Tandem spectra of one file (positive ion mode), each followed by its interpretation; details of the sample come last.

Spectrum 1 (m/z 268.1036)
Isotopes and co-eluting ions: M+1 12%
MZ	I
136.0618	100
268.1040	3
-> Neutral losses: C5H8O4 to 136.0618. Tentative formulas, best first: C9H18NO8+ (78% of fragment height). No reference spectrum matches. Retention time: 9.7 min. CE 35.

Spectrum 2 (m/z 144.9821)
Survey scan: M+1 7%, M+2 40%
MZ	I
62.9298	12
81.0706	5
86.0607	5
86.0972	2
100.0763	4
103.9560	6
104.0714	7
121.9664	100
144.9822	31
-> Formula: undetermined. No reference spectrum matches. Retention time: 9.5 min. CE 35.

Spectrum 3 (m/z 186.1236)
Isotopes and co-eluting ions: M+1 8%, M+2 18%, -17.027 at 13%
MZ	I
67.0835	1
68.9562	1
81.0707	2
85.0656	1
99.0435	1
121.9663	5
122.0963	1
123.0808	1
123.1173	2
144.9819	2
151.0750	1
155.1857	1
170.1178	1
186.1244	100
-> Tentative composition C8H16N3O2+. Another ion of the same compound would help confirm this. Retention time: 9.3 min. CE 35.

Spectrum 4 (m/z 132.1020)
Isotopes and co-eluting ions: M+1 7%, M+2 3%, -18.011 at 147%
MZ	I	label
69.0707	3
72.0814	3
74.0608	4
86.0970	100	C5H12N+ (CH2O2 lost)
87.0447	2
91.0550	5
132.1020	9	C6H14NO2+ precursor
-> Tentatively Isoleucine, CCC(C)C(N)C(=O)O or a related isomer (C6H13NO2, [M+H]+). Class: Carboxylic acids and derivatives. Retention time: 9.2 min. CE 35.
Structure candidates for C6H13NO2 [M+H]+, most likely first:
- Isoleucine, CCC(C)C(N)C(=O)O 0.26
- Leucine, CC(C)CC(N)C(=O)O 0.09
- Norleucine, CCCCC(N)C(=O)O 0.03
- something else 0.62

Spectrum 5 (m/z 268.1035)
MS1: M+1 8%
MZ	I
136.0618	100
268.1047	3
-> Neutral losses: C5H8O4 to 136.0618. Tentative formulas, best first: C9H18NO8+ (72% of fragment height). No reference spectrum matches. Retention time: 10.8 min. CE 35.

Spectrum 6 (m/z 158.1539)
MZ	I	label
58.0660	10	C3H8N+
72.0815	22	C4H10N+ (C5H10O lost)
95.0860	68	C7H11+ (C2H9NO lost)
99.0813	10	C6H11O+ (C3H9N lost)
100.0761	6	C5H10NO+ (C4H10 lost)
104.9956	4
117.0665	8
117.1028	10
118.0866	7
123.0444	5
123.0808	9
138.1839	4
140.0713	5
158.1541	100	C9H20NO+ precursor
-> C9H20NO+; most likely C9H19NO as [M+H]+. No structure assigned. The spectrum may be mixed. Retention time: 9.2 min. CE 35.

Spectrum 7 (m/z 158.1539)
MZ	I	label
58.0659	16	C3H8N+
72.0815	24	C4H10N+ (C5H10O lost)
95.0860	83	C7H11+ (C2H9NO lost)
99.0811	11	C6H11O+ (C3H9N lost)
102.0920	8	C5H12NO+ (C4H8 lost)
115.0874	6
117.0666	7
117.1027	7
123.0455	5
123.1169	6	C9H15+ (H2O + NH3 lost)
128.0712	6
140.0703	5
141.0915	11
158.1541	100	C9H20NO+ precursor
-> C9H20NO+; most likely C9H19NO as [M+H]+. No structure assigned. The spectrum may be mixed. Retention time: 10.0 min. CE 35.

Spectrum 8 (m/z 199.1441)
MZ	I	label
58.0660	28	C3H8N+
67.0550	26	C5H7+
69.0707	13	C5H9+
74.0971	63	C4H12N+
100.0765	21	C5H10NO+ (C5H9NO lost)
109.1015	100	C8H13+ (C2H6N2O2 lost)
111.1175	11	C8H15+ (C2H4N2O2 lost)
121.1018	13	C9H13+ (CH6N2O2 lost)
140.1439	19	C9H18N+ (CHNO2 lost)
155.1074	25	C9H15O2+ (CH4N2 lost)
156.8254	8
158.1543	39
172.1335	25	C9H18NO2+ (HCN lost)
173.1173	100
-> The ion is C10H19N2O2+. The spectrum may be mixed. Retention time: 9.4 min. CE 35.

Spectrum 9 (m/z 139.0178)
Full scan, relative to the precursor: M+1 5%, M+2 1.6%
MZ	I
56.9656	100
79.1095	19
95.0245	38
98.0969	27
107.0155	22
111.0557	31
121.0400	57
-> Formula: undetermined. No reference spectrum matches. Retention time: 9.8 min. CE 35.

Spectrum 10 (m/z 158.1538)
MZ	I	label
58.0659	11	C3H8N+
72.0815	16	C4H10N+ (C5H10O lost)
73.9365	4
91.8787	5
95.0861	73	C7H11+ (C2H9NO lost)
99.0812	10	C6H11O+ (C3H9N lost)
102.0920	6	C5H12NO+ (C4H8 lost)
104.9946	4
117.1027	12
118.0868	8
128.0708	8
140.1073	8
141.0920	5
158.1542	100	C9H20NO+ precursor
-> C9H20NO+; most likely C9H19NO as [M+H]+. No structure assigned. The spectrum may be mixed. Retention time: 10.8 min. CE 35.

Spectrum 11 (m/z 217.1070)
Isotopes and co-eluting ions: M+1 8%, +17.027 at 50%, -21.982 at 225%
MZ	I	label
76.1078	5
83.0498	12	C5H7O+
89.0603	7	C4H9O2+
101.0605	15	C5H9O2+
111.0443	57	C6H7O2+
129.0545	27	C6H9O3+ (C4H8O2 lost)
152.9640	10
155.0703	100	C8H11O3+ (C2H6O2 lost)
173.0809	82	C8H13O4+ (C2H4O lost)
199.0967	7	C10H15O4+ (H2O lost)
217.1066	58	C10H17O5+ precursor
-> [M+H]+ of C10H16O5; best candidate, uncertain: Lactone G (AA-DEG), O=C1CCCCC(=O)OCCOCCO1. Retention time: 10.1 min. CE 35.
Structure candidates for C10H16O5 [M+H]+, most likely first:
- Lactone G (AA-DEG), O=C1CCCCC(=O)OCCOCCO1 0.62
- something else 0.38

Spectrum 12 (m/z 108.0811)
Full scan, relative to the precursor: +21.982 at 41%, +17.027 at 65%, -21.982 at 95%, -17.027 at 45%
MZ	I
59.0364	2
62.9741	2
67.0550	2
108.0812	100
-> The ion is C7H10N+. Retention time: 10.8 min. CE 35.

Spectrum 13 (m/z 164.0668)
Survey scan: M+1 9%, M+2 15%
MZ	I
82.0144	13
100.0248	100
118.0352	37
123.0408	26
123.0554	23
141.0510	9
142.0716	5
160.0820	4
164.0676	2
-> Probably not a sample metabolite as such: magnesium adduct ion, MgC6H10N3O+. Retention time: 9.6 min. CE 35.

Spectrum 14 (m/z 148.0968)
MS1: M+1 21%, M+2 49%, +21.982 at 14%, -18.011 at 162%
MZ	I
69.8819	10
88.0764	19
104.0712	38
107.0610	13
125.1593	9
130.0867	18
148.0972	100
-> Neutral losses: H2O to 130.0867, C2H4O2 to 88.0764. Small ions: 104.0712 C4H10NO2+, 88.0764 C4H10NO+. Formula: undetermined. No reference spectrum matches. Retention time: 9.9 min. CE 35.

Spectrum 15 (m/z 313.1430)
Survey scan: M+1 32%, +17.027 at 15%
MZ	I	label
62.9566	4
91.0547	100	C7H7+
92.9189	5
149.0233	31	C8H5O3+
193.1343	15
206.7593	5
295.1655	8
-> [M+H]+ of C19H20O4; probably Benzyl butyl phthalate, CCCCOC(=O)c1ccccc1C(=O)OCc1ccccc1 or a near isomer. Class: Benzene and substituted derivatives. Retention time: 10.4 min. CE 35.
Structure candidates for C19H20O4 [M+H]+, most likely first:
- Benzyl butyl phthalate, CCCCOC(=O)c1ccccc1C(=O)OCc1ccccc1 0.85
- something else 0.15

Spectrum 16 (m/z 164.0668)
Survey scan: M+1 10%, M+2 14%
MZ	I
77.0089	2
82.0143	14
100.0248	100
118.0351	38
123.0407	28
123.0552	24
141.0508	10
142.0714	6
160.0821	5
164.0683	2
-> Probably not a sample metabolite as such: magnesium adduct ion, MgC6H10N3O+. Retention time: 9.9 min. CE 35.

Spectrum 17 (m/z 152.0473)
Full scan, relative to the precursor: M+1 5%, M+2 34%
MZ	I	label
58.0659	10	C3H8N+ (C3H3KO lost)
59.0737	11
110.0719	1
111.0556	1
111.0919	1
124.0760	1
134.0606	1
134.0969	1
135.0554	1
152.0474	100	C6H11KNO+ precursor
-> [M+K]+ of C6H11NO; best candidate, uncertain: Caprolactam, OC1=NCCCCC1. Another ion of the same compound would help confirm this. Retention time: 9.3 min. CE 35.

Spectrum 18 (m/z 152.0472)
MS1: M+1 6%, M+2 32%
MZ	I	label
58.0659	11	C3H8N+ (C3H3KO lost)
59.0737	9
92.8654	1
111.0557	1
111.0667	1
111.0920	1
124.0759	1
134.0600	2
134.0965	2
135.0549	1
135.1216	1
135.1315	1
152.0473	100	C6H11KNO+ precursor
-> C6H11KNO+; most likely C6H11NO as [M+K]+. No structure assigned. Another ion of the same compound would help confirm this. Retention time: 10.1 min. CE 35.

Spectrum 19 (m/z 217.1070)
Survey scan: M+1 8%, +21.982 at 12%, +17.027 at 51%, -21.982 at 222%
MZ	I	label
72.0517	6
75.0922	6
76.8740	5
83.0497	13	C5H7O+
89.0604	19	C4H9O2+
101.0603	16	C5H9O2+
111.0444	55	C6H7O2+
129.0551	27	C6H9O3+ (C4H8O2 lost)
152.0069	6
155.0705	99	C8H11O3+ (C2H6O2 lost)
173.0810	100	C8H13O4+ (C2H4O lost)
195.9079	6
199.0971	9	C10H15O4+ (H2O lost)
217.1071	72	C10H17O5+ precursor
-> [M+H]+ of C10H16O5; best candidate, uncertain: Lactone G (AA-DEG), O=C1CCCCC(=O)OCCOCCO1. Retention time: 9.4 min. CE 35.
Structure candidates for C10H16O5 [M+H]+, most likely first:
- Lactone G (AA-DEG), O=C1CCCCC(=O)OCCOCCO1 0.61
- something else 0.39

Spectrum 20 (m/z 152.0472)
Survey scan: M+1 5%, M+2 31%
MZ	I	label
58.0659	11	C3H8N+ (C3H3KO lost)
59.0737	9
100.9813	1
110.0711	1
111.0556	1
111.0922	1
134.0598	2
134.0966	1
152.0473	100	C6H11KNO+ precursor
-> [M+K]+ of C6H11NO; best candidate, uncertain: Caprolactam, OC1=NCCCCC1. Another ion of the same compound would help confirm this. Retention time: 10.5 min. CE 35.

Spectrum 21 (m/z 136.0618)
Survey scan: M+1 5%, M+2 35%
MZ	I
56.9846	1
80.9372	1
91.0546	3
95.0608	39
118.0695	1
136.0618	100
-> Tentative composition C5H6N5+. The call may need more than this one scan. Retention time: 9.8 min. CE 35.

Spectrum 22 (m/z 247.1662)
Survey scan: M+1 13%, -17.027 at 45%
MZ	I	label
76.0499	2
87.0878	2
124.0871	100	C6H10N3+
144.8380	2
148.0866	5
152.0386	2
159.0173	2
164.9212	2
165.1142	4	C8H13N4+ (C4H6N2 lost)
-> Tentative composition C12H19N6+. Retention time: 10.7 min. CE 35.

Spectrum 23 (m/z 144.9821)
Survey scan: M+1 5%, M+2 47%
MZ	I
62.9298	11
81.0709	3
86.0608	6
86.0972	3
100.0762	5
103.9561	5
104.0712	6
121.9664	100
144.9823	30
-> Formula: undetermined. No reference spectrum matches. Retention time: 10.0 min. CE 35.

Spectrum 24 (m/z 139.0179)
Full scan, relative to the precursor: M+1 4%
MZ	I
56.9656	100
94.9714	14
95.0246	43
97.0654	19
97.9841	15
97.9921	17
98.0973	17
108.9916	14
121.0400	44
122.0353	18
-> Formula: undetermined. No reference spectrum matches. Retention time: 9.3 min. CE 35.

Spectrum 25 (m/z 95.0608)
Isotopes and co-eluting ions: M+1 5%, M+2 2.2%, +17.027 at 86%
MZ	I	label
53.9982	10
54.0347	8	C3H4N+ (C2H3N lost)
67.0550	1
68.0502	8	C4H6N+ (HCN lost)
95.0609	100	C5H7N2+ precursor
-> The ion is C5H7N2+. Retention time: 9.1 min. CE 35.

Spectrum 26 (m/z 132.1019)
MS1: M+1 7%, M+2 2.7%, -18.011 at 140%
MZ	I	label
69.0706	2
72.0816	3
74.0607	3
86.0970	100	C5H12N+ (CH2O2 lost)
87.0448	2
91.0549	4
114.0921	2
132.1019	9	C6H14NO2+ precursor
-> Tentatively Isoleucine, CCC(C)C(N)C(=O)O or a related isomer (C6H13NO2, [M+H]+). Class: Carboxylic acids and derivatives. Retention time: 10.2 min. CE 35.
Structure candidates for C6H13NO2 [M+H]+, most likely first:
- Isoleucine, CCC(C)C(N)C(=O)O 0.26
- Leucine, CC(C)CC(N)C(=O)O 0.09
- Norleucine, CCCCC(N)C(=O)O 0.03
- something else 0.62

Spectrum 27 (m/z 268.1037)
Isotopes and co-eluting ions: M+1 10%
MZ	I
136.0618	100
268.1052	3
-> Neutral losses: C5H8O4 to 136.0618. Tentative formulas, best first: C9H18NO8+ (65% of fragment height). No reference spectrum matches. Retention time: 10.4 min. CE 35.

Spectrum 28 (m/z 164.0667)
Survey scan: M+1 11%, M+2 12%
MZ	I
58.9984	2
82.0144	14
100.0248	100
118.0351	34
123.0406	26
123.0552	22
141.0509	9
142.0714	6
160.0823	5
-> Probably not a sample metabolite as such: magnesium adduct ion, MgC6H10N3O+. Retention time: 11.0 min. CE 35.

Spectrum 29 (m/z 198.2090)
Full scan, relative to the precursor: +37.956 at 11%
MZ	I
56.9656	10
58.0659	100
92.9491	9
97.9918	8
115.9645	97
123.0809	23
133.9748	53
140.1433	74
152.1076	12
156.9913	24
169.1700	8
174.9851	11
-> Small ions: 169.1700 C10H21N2+, 140.1433 C9H18N+. Formula: undetermined. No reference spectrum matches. Retention time: 9.1 min. CE 35.

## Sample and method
Run details: blank injection
Accession: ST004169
